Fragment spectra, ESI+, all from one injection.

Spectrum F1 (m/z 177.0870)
102.0551:999[C4H8NO2+] 56.0500:296[C3H6N+] 128.9511:169 177.0872:98[C6H13N2O4+ precursor] 131.0819:64[C5H11N2O2+] 135.9458:56 146.9616:51 103.0584:46 55.9349:44 155.9750:37 88.9686:32 159.0765:30
-> [M+H]+ of C6H12N2O4; best candidate, uncertain: Ethylenediaminediacetic acid, O=C(O)CNCCNCC(=O)O. Class: Carboxylic acids and derivatives. This scan alone may not settle the call. Estimated probability 0.65. Retention time: 3.7 min.
Ranked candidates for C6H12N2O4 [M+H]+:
  0.65 Ethylenediaminediacetic acid, O=C(O)CNCCNCC(=O)O
  0.04 2-amino-4-(2-aminoacetyl)oxybutanoic acid, NCC(=O)OCCC(N)C(=O)O
  0.31 something else

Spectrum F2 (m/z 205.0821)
130.0502:999[C5H8NO3+] 188.0708:195 128.9509:168 60.0449:139[C2H6NO+] 163.9400:129 109.0650:117 146.0603:114 176.9722:106 102.0550:106[C4H8NO2+] 160.0757:100 55.9349:82 146.9615:73 205.0833:73[C7H13N2O5+ precursor] 169.0860:72
-> Tentative composition C7H13N2O5+. This spectrum alone may not be enough to confirm it. Estimated probability 0.84. Retention time: 2.8 min.
Ranked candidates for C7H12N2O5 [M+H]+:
  0.11 O=CN(CCNCC(=O)O)CC(=O)O (in silico)
  0.06 glycyl-glutamate, NCC(=O)NC(CCC(=O)O)C(=O)O
  0.83 something else

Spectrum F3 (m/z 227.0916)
167.0704:999[C9H11O3+] 90.9767:222 163.9403:221 121.0650:198[C8H9O+] 168.0739:117 128.9511:85 186.9566:69 163.9650:54 149.0599:45[C9H9O2+] 123.0807:42[C8H11O+] 181.9510:41 81.0700:35 109.0648:34 121.1015:31
-> Tentative composition C11H15O5+. Estimated probability 0.53. Retention time: 3.1 min.

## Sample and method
Organism: Homo sapiens
Acquired on: Q Exactive
Study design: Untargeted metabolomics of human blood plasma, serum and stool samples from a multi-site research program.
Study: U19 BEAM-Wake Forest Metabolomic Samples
Tags: Serum, Plasma, Fecal
